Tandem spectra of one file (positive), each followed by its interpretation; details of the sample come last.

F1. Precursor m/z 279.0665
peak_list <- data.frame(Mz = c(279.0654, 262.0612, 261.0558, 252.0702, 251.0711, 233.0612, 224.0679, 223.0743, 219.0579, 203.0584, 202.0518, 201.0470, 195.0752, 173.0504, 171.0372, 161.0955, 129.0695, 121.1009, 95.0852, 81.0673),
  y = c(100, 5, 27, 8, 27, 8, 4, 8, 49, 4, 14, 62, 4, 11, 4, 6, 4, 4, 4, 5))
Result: Ion formula probably C17H11O4+. A better scan would help confirm this. tR 5.0 min.

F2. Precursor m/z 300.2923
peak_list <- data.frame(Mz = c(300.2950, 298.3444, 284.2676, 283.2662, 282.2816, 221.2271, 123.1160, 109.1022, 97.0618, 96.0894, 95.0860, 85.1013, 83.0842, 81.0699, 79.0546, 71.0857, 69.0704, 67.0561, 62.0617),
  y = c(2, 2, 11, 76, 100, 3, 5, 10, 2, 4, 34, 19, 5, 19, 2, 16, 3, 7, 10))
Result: Likely Palmitoylethanolamide, CCCCCCCCCCCCCCCC(=O)NCCO or a close isomer (C18H37NO2, [M+H]+). Likely class: Organonitrogen compounds. Estimated probability 0.74. tR 7.4 min.
Peak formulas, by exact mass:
  62.0617: C2H8NO+
  71.0857: C5H11+
  81.0699: C6H9+
  83.0842: C6H11+
  85.1013: C6H13+
  95.0860: C7H11+
  109.1022: C8H13+
  123.1160: C9H15+
  282.2816: C18H36NO+ (loss of H2O)
Chance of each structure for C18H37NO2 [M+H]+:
  Palmitoylethanolamide, CCCCCCCCCCCCCCCC(=O)NCCO 0.74
  2-aminoethyl hexadecanoate, CCCCCCCCCCCCCCCC(=O)OCCN 0.04
  none of these 0.22

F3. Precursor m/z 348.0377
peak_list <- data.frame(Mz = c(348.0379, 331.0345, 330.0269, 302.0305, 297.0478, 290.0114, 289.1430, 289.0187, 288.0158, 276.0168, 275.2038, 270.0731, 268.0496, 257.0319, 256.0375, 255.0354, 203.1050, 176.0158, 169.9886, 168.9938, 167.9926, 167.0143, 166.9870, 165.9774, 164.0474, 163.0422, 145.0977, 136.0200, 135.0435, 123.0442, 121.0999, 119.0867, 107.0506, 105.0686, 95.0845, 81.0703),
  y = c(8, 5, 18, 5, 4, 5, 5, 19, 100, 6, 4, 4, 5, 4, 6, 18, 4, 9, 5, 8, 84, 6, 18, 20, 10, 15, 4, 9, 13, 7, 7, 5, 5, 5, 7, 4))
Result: C16H14NO4S2+; most likely C16H13NO4S2 as [M+H]+. No structure assigned. Estimated probability 0.88. tR 4.5 min.
Peak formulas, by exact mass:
  81.0703: C6H9+
  105.0686: C8H9+
  135.0435: C8H7O2+
  136.0200: C7H6NS+
  165.9774: C7H4NS2+
  167.9926: C7H6NS2+
  169.9886: C6H4NO3S+
  176.0158: C9H6NOS+
  270.0731: C15H12NO4+ (loss of CH2S2)
  276.0168: C13H10NO2S2+ (loss of C3H4O2)
  288.0158: C14H10NO2S2+ (loss of C2H4O2)
  302.0305: C15H12NO2S2+ (loss of CH2O2)
  330.0269: C16H12NO3S2+ (loss of H2O)
  348.0379: precursor

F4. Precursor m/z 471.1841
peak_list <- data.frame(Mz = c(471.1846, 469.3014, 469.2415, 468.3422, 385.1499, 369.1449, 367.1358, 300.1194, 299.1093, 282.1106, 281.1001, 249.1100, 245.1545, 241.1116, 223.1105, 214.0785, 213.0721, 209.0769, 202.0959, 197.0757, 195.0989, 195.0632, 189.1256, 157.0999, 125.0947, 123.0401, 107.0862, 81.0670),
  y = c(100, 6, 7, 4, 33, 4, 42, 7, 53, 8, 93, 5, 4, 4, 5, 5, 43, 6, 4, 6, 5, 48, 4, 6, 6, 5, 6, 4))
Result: Likely CC(O)CC(=O)OC(C)CC(=O)OC(C)CC(=O)OC(C)CC(=O)OC(C)CC(=O)O (C20H32O11, [M+Na]+). Estimated probability 0.76. tR 4.5 min.
Peak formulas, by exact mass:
  107.0862: C8H11+
  197.0757: C8H14NaO4+
  209.0769: C9H14NaO4+
  213.0721: C8H14NaO5+
  245.1545: C16H21O2+
  471.1846: precursor
Chance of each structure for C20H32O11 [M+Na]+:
  CC(O)CC(=O)OC(C)CC(=O)OC(C)CC(=O)OC(C)CC(=O)OC(C)CC(=O)O 0.76
  none of these 0.24

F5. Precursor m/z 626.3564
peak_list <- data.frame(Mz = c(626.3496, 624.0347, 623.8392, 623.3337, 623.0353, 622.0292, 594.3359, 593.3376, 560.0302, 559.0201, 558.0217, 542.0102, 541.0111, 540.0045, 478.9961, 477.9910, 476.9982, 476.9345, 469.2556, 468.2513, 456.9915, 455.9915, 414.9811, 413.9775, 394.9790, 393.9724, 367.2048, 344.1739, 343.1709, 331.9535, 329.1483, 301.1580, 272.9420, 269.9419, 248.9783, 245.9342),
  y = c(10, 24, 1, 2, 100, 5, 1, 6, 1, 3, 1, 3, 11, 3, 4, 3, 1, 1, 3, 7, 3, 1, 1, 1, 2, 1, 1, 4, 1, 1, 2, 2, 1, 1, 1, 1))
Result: Ion formula probably C34H49N4O7+. What was isolated is the M+1 isotope of that ion. tR 4.2 min.

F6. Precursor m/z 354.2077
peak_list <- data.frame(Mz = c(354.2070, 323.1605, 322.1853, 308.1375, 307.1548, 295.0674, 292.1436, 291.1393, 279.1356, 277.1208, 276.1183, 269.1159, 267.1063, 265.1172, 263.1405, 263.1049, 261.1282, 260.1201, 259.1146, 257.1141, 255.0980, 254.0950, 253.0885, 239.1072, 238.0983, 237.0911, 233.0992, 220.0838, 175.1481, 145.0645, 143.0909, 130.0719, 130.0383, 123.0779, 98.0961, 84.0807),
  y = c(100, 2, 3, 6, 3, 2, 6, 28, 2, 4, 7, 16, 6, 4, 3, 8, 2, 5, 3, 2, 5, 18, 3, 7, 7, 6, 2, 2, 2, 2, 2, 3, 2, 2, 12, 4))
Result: Ion formula probably C22H28NO3+. A better scan would help confirm this. Estimated probability 0.83. tR 4.3 min.
Peak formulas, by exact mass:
  84.0807: C5H10N+
  98.0961: C6H12N+
  145.0645: C10H9O+
  175.1481: C13H19+
  237.0911: C16H13O2+
  239.1072: C16H15O2+
  257.1141: C16H17O3+ (loss of C6H11N)
  261.1282: C19H17O+ (loss of C3H11NO2)
  263.1405: C19H19O+ (loss of C3H9NO2)
  269.1159: C17H17O3+ (loss of C5H11N)
  277.1208: C19H17O2+ (loss of C3H11NO)
  279.1356: C19H19O2+ (loss of C3H9NO)
  291.1393: C20H19O2+ (loss of C2H9NO)
  323.1605: C21H23O3+ (loss of CH5N)
  354.2070: precursor

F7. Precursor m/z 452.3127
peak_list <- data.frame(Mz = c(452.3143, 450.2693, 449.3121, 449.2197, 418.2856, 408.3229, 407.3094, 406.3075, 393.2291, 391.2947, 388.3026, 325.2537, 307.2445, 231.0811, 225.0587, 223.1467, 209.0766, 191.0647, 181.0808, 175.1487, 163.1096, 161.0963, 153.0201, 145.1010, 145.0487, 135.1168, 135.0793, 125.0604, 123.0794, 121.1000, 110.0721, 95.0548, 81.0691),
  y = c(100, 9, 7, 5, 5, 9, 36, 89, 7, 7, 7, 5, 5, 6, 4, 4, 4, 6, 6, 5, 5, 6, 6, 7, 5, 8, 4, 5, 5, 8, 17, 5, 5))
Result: C24H42N3O5+; most likely C24H41N3O5 as [M+H]+. No structure assigned. A better scan would help confirm this. Estimated probability 0.72. tR 4.8 min.
Peak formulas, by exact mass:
  81.0691: C6H9+
  110.0721: C5H8N3+
  121.1000: C9H13+
  123.0794: C8H11O+
  125.0604: C7H9O2+
  135.0793: C9H11O+
  135.1168: C10H15+
  145.0487: C6H9O4+
  145.1010: C11H13+
  161.0963: C11H13O+
  175.1487: C13H19+
  181.0808: C5H13N2O5+
  191.0647: C6H11N2O5+
  223.1467: C17H19+
  231.0811: C17H11O+
  325.2537: C23H33O+
  391.2947: C23H39N2O3+ (loss of CH3NO2)
  406.3075: C23H40N3O3+ (loss of CH2O2)
  408.3229: C23H42N3O3+ (loss of CO2)
  452.3143: precursor
Chance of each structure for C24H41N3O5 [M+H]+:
  O=C(O)CCCCCCCCCCCCCCCCC(=O)NC(Cc1cnc[nH]1)C(=O)O (in silico) 0.13
  none of these 0.87

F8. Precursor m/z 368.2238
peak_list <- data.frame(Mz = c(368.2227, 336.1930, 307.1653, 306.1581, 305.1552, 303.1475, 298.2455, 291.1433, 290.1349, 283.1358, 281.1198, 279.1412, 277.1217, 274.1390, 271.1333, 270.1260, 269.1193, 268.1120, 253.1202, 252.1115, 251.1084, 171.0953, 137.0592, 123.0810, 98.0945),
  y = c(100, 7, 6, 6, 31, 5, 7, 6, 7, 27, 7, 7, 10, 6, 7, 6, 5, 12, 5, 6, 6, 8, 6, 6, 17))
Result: Ion formula probably C23H30NO3+. A better scan would help confirm this. Estimated probability 0.73. tR 5.0 min.
Peak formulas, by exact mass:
  98.0945: C6H12N+
  123.0810: C8H11O+
  137.0592: C8H9O2+
  251.1084: C17H15O2+
  253.1202: C17H17O2+
  270.1260: C20H16N+ (loss of C3H14O3)
  271.1333: C17H19O3+ (loss of C6H11N)
  281.1198: C18H17O3+ (loss of C5H13N)
  305.1552: C21H21O2+ (loss of C2H9NO)
  307.1653: C21H23O2+ (loss of C2H7NO)
  336.1930: C22H26NO2+ (loss of CH4O)
  368.2227: precursor

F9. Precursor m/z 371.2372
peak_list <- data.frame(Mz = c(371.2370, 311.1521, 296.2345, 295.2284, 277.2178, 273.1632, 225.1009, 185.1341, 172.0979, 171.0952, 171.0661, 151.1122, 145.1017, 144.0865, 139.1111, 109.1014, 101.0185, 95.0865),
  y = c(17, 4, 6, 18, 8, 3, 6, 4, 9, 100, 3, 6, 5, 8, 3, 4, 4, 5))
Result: Ion formula probably C18H36NaO6+. A better scan would help confirm this. Much of the strong signal is not assigned to this ion. tR 4.9 min.

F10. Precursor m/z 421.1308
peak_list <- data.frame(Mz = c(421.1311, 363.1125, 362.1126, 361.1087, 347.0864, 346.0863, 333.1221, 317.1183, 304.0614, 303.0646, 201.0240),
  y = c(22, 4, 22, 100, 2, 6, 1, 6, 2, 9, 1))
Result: C24H21O7+; most likely C24H20O7 as [M+H]+. No structure assigned. Estimated probability 0.72. tR 5.6 min.
Peak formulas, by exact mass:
  303.0646: C19H11O4+
  317.1183: C21H17O3+
  361.1087: C22H17O5+ (loss of C2H4O2)
  421.1311: precursor
Chance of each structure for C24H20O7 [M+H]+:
  COc1cc2c(c3oc(-c4ccccc4)cc(=O)c13)C(=CC(C)(C)OC(C)=O)C(=O)O2 0.13
  Glabratephrin, CC(=O)OC1C(C)(C)OC(=O)C12COc1ccc3c(=O)cc(-c4ccccc4)oc3c12 0.06
  none of these 0.81

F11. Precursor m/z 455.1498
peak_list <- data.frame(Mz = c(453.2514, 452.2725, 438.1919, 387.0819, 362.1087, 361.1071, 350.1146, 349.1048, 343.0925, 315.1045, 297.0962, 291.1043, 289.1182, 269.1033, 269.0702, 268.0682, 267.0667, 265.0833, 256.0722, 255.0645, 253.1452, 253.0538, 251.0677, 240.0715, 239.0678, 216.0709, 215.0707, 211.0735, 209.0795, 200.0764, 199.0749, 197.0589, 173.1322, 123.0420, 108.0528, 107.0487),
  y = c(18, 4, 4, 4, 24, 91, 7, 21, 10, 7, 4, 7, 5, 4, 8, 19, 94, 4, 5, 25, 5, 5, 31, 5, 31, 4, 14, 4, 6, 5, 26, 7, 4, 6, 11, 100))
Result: C28H23O6+; most likely C28H22O6 as [M+H]+. No structure assigned. Estimated probability 0.97. tR 3.8 min.
Peak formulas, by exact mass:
  107.0487: C7H7O+
  197.0589: C13H9O2+
  199.0749: C13H11O2+
  209.0795: C11H13O4+
  211.0735: C14H11O2+
  215.0707: C13H11O3+
  239.0678: C15H11O3+
  251.0677: C16H11O3+
  255.0645: C15H11O4+
  265.0833: C17H13O3+
  267.0667: C16H11O4+
  291.1043: C19H15O3+
  315.1045: C21H15O3+
  343.0925: C22H15O4+
  349.1048: C21H17O5+
  361.1071: C22H17O5+ (loss of C6H6O)
  387.0819: C23H15O6+ (loss of C5H8)
Chance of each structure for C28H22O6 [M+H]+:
  Ampelopsin F, Oc1ccc(C2c3c(O)cc(O)cc3C3c4c(O)cc(O)cc4C2C3c2ccc(O)cc2)cc1 0.12
  Oc1ccc(CC2=C(c3cc(O)cc(O)c3)C(c3ccc(O)cc3)c3c(O)cc(O)cc32)cc1 0.07
  Pallidol, Oc1ccc(C2c3c(O)cc(O)cc3C3C(c4ccc(O)cc4)c4c(O)cc(O)cc4C23)cc1 0.04
  Ampelopsin D, Oc1ccc(C=C2c3cc(O)cc(O)c3C(c3cc(O)cc(O)c3)C2c2ccc(O)cc2)cc1 0.03
  none of these 0.74

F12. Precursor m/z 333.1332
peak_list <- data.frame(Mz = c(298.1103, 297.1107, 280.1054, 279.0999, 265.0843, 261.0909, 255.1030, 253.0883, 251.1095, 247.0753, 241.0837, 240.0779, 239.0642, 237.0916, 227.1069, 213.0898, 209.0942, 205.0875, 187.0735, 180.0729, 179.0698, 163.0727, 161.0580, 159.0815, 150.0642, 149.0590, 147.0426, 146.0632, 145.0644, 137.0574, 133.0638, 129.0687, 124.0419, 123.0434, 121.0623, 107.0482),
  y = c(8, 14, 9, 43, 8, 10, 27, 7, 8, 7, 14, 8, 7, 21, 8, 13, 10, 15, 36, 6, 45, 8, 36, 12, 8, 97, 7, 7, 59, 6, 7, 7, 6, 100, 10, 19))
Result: Ion formula probably C18H21O6+. Estimated probability 0.85. tR 3.0 min.
Peak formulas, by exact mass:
  107.0482: C7H7O+
  129.0687: C10H9+
  133.0638: C9H9O+
  145.0644: C10H9O+
  147.0426: C9H7O2+
  149.0590: C9H9O2+
  159.0815: C11H11O+
  161.0580: C10H9O2+
  179.0698: C10H11O3+
  187.0735: C12H11O2+
  205.0875: C12H13O3+
  209.0942: C15H13O+
  213.0898: C14H13O2+
  227.1069: C15H15O2+
  237.0916: C16H13O2+ (loss of C2H8O4)
  241.0837: C15H13O3+ (loss of C3H8O3)
  247.0753: C17H11O2+ (loss of CH10O4)
  253.0883: C16H13O3+ (loss of C2H8O3)
  255.1030: C16H15O3+ (loss of C2H6O3)
  261.0909: C18H13O2+ (loss of H8O4)
  265.0843: C17H13O3+ (loss of CH8O3)
  279.0999: C18H15O3+ (loss of 3 H2O)
  297.1107: C18H17O4+ (loss of 2 H2O)

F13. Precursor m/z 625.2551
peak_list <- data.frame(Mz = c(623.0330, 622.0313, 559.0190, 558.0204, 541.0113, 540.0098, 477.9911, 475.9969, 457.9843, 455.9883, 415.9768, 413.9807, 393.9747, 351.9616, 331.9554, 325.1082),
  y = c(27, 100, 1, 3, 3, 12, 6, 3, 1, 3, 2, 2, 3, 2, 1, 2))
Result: Ion formula probably C36H37N2O8+. Much of the strong signal is not assigned to this ion. tR 4.9 min.

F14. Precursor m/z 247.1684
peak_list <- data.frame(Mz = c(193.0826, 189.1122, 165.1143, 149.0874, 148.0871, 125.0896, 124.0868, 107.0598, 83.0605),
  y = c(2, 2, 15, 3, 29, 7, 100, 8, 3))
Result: Ion formula probably C12H19N6+. Estimated probability 0.74. tR 10.9 min.
Peak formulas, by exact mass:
  107.0598: C6H7N2+
  124.0868: C6H10N3+
  148.0871: C8H10N3+ (loss of C4H9N3)
  165.1143: C8H13N4+ (loss of C4H6N2)

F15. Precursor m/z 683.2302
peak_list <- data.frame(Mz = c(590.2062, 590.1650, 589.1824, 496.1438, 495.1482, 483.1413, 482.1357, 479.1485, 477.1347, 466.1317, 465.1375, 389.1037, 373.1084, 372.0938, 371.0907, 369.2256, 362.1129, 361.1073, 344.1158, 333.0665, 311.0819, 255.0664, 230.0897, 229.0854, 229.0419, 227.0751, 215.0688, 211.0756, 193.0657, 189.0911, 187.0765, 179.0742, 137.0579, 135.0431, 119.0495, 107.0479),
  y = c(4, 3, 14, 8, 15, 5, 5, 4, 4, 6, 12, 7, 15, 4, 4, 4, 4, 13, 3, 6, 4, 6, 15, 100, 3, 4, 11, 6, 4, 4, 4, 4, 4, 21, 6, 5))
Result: C42H35O9+; most likely C42H34O9 as [M+H]+. No structure assigned. Estimated probability 0.88. tR 3.9 min.
Peak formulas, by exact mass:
  107.0479: C7H7O+
  119.0495: C8H7O+
  135.0431: C8H7O2+
  187.0765: C12H11O2+
  211.0756: C14H11O2+
  215.0688: C13H11O3+
  229.0854: C14H13O3+
  255.0664: C15H11O4+
  361.1073: C22H17O5+
  371.0907: C23H15O5+
  373.1084: C23H17O5+
  389.1037: C23H17O6+
  465.1375: C29H21O6+
  477.1347: C30H21O6+
  483.1413: C29H23O7+
  495.1482: C30H23O7+
  589.1824: C36H29O8+ (loss of C6H6O)
Chance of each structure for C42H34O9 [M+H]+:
  OC1=CC(C2C(c3ccc(O)cc3)c3c(O)cc4c5c3C2C(c2ccc(O)cc2)c2c(O)cc(O)cc2C5C(c2ccc(O)cc2)O4)CC(O)=C1 0.08
  Oc1ccc(CC2c3c4c(cc(O)c3C(c3ccc(O)cc3)C2c2cc(O)cc(O)c2)OC(c2ccc(O)cc2)C4c2cc(O)cc(O)c2)cc1 (in silico) 0.06
  OC1=CC2C(C(O)=C1)C(c1ccc(O)cc1)C1c3c(c(O)cc4c3C2C(c2ccc(O)cc2)O4)C(c2ccc(O)cc2O)C1c1ccc(O)cc1 0.04
  none of these 0.82

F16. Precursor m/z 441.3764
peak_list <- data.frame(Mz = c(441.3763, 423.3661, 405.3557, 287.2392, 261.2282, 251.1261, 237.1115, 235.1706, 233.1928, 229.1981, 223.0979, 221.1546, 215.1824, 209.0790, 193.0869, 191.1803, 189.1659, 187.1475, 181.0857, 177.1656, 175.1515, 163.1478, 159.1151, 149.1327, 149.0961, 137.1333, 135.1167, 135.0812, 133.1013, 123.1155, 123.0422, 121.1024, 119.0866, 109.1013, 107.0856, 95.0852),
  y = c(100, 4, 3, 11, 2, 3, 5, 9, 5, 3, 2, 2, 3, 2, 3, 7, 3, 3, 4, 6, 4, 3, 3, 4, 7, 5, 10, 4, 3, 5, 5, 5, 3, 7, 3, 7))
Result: Tentatively 11-oxo-alpha-amyrin, CC1CCC2(C)CCC3(C)C(=CC(=O)C4C5(C)CCC(O)C(C)(C)C5CCC43C)C2C1C or a related isomer (C30H48O2, [M+H]+). Estimated probability 0.68. tR 8.8 min.
Peak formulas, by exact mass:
  95.0852: C7H11+
  107.0856: C8H11+
  109.1013: C8H13+
  119.0866: C9H11+
  121.1024: C9H13+
  123.1155: C9H15+
  133.1013: C10H13+
  135.0812: C9H11O+
  135.1167: C10H15+
  137.1333: C10H17+
  149.0961: C10H13O+
  149.1327: C11H17+
  159.1151: C12H15+
  163.1478: C12H19+
  187.1475: C14H19+
  191.1803: C14H23+
  221.1546: C14H21O2+
  235.1706: C15H23O2+
  287.2392: C20H31O+
  405.3557: C30H45+ (loss of 2 H2O)
  423.3661: C30H47O+ (loss of H2O)
  441.3763: precursor
Chance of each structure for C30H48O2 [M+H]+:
  11-oxo-alpha-amyrin, CC1CCC2(C)CCC3(C)C(=CC(=O)C4C5(C)CCC(O)C(C)(C)C5CCC43C)C2C1C 0.11
  11-oxo-beta-amyrin, CC1(C)CCC2(C)CCC3(C)C(=CC(=O)C4C5(C)CCC(O)C(C)(C)C5CCC43C)C2C1 0.07
  none of these 0.82

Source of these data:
Species: Ceratotherium simum simum
Instrument: maXis
Preparation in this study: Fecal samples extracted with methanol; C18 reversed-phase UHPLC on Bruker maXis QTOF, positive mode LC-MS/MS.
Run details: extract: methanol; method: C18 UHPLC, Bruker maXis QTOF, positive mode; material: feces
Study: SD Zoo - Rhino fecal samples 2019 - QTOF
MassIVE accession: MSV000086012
